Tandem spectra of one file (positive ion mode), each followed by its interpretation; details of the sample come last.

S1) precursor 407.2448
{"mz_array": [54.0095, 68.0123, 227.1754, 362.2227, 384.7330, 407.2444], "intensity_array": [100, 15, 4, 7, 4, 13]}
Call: Tentative formulas, best first: C24H31N4O2+, score 0.37. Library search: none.

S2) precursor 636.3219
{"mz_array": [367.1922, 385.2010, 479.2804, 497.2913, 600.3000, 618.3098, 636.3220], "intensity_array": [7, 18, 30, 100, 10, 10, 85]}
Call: Losses from the precursor: H2O to 618.3098. Best ion formula, uncertain: C33H50NO9S+.

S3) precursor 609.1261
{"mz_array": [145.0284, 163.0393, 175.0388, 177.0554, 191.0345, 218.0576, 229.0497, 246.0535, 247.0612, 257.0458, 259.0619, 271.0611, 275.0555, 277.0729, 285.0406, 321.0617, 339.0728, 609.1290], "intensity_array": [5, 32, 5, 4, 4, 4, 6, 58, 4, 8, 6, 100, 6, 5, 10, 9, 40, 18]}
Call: Best ion formula, uncertain: C30H25O14+.
Ranked candidates for C30H24O14 [M+H]+: Apigenin 7-O-.beta.-(4"-caffeoyl)glucuronide, O=C(C=Cc1ccc(O)c(O)c1)OC1C(C(=O)O)OC(Oc2cc(O)c3c(=O)cc(-c4ccc(O)cc4)oc3c2)C(O)C1O: 0.14; none of these: 0.86
